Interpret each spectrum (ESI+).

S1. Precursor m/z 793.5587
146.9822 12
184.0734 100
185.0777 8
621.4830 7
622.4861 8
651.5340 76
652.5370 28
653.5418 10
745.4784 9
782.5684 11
Tentative composition C45H79NO8P+. What was isolated is the M+1 isotope of that ion. It comes off at 9.3 min.

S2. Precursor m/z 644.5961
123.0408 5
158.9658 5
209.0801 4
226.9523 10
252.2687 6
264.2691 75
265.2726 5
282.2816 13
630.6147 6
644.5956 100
Tentatively the lipid Cer 40:1;O2 (C40H79NO3, [M+Na]+). It comes off at 11.6 min.
Assigned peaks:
- 252.2687 = C17H34N+
- 264.2691 = C18H34N+
- 644.5956 = C40H79NNaO3+ precursor

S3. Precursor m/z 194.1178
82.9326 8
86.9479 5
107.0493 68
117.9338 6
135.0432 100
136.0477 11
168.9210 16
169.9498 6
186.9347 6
Ion formula C11H16NO2+; adduct and structure open. This scan alone may not settle the call. It comes off at 12.4 min.

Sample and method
Species: Mus musculus
Mass spectrometer: maXis
Preparation in this study: Frozen tissue extracted with methanol-water (4:1); reverse phase C18 LC-MS/MS, positive electrospray, maXis II QTOF.
Material: liver
Method: C18 reverse phase, ESI positive, maXis II
Sex: female
Extract: methanol-water (4:1)
Medium: normal chow
Latitude and longitude as deposited: 32.88 N, 117.23 W
Treatment: gavage of labeled Tyr-CA
Data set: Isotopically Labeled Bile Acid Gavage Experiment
